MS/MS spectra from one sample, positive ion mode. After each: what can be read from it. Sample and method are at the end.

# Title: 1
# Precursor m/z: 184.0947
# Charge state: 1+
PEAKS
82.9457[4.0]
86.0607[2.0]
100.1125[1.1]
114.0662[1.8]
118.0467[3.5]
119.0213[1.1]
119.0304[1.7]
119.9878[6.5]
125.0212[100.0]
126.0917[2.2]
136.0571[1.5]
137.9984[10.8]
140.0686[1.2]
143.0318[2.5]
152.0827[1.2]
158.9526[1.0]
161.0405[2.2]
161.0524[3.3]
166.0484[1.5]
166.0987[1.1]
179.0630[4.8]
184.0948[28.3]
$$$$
Likely Carnitine, C[N+](C)(C)CC(O)CC(=O)O (C7H15NO3, [M+Na]+). Estimated probability 0.78. Eluted at 0.3 min.
Peak assignments: 125.0212 = C4H6NaO3+; 184.0948 = C7H15NNaO3+ precursor
Candidates for C7H16NO3 [M+Na]+, with the chance of each: Carnitine, C[N+](C)(C)CC(O)CC(=O)O, p=0.78; other, p=0.22

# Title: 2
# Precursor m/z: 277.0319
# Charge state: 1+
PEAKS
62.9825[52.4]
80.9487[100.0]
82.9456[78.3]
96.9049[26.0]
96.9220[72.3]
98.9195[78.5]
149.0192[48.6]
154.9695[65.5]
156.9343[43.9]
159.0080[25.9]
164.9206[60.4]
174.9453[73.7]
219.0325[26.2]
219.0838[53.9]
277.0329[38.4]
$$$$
Likely inorganic or metal-containing ion. Estimated probability 0.65. Eluted at 0.4 min.

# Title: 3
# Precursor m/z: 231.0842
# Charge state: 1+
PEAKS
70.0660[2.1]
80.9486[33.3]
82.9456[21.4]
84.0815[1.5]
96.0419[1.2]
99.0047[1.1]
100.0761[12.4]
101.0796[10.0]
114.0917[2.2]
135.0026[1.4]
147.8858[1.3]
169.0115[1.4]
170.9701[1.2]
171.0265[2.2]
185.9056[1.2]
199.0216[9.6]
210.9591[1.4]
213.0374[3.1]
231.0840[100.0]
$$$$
Low-mass fragments fit 100.0761 C5H10NO+. Eluted at 0.4 min.

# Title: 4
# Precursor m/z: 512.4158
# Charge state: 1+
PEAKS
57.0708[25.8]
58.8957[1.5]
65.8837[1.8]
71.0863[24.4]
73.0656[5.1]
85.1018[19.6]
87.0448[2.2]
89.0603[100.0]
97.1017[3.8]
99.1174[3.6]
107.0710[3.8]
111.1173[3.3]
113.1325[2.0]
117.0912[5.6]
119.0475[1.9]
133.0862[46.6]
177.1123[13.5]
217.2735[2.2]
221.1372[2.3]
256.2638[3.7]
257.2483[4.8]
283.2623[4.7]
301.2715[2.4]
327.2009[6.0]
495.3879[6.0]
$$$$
Tentatively Dodecylheptaglycol, CCCCCCCCCCCCOCCOCCOCCOCCOCCOCCOCCO or a related isomer (C26H54O8, [M+NH4]+). Likely class: Organooxygen compounds. Estimated probability 0.53. Eluted at 7.1 min.
Peak assignments: 57.0708 = C4H9+; 71.0863 = C5H11+; 73.0656 = C4H9O+; 85.1018 = C6H13+; 89.0603 = C4H9O2+; 117.0912 = C6H13O2+; 133.0862 = C6H13O3+; 177.1123 = C8H17O4+; 257.2483 = C16H33O2+
Candidates for C26H54O8 [M+NH4]+, with the chance of each: Dodecylheptaglycol, CCCCCCCCCCCCOCCOCCOCCOCCOCCOCCOCCO, p=0.53; other, p=0.47

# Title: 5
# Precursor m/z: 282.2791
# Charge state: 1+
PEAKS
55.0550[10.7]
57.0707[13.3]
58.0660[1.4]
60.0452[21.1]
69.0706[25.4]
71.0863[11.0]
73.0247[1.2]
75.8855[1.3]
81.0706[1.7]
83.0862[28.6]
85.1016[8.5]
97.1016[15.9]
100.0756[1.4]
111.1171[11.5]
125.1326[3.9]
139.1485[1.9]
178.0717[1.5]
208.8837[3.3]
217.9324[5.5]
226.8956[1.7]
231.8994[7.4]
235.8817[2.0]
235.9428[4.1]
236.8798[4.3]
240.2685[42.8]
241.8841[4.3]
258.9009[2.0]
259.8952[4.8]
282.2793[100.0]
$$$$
Composition C18H36NO+; not identified further. Estimated probability 1.00. Eluted at 11.9 min.
Peak assignments: 55.0550 = C4H7+; 57.0707 = C4H9+; 60.0452 = C2H6NO+; 69.0706 = C5H9+; 71.0863 = C5H11+; 83.0862 = C6H11+; 85.1016 = C6H13+; 97.1016 = C7H13+; 111.1171 = C8H15+; 125.1326 = C9H17+; 139.1485 = C10H19+; 282.2793 = C18H36NO+ precursor
Candidates, with the chance of each: N-[(E)-hexadec-2-enyl]acetamide, CCCCCCCCCCCCCC=CCNC(C)=O as [M+H]+, p=0.44; N-[(2S,3R)-3-hydroxyhexadecan-2-yl]acetamide, CCCCCCCCCCCCCC(O)C(C)NC(C)=O as [M+H-H2O]+, p=0.08; other, p=0.48

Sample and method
Source: Homo sapiens
MS platform: Q Exactive
Method: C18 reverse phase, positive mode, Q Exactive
Extract: methanol-water (4:1)
Material: cerebrospinal fluid
Clinical group: Alzheimer's disease or chronic illness
Data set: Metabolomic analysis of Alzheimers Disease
Keywords: Alzheimer's, Plasma, CSF
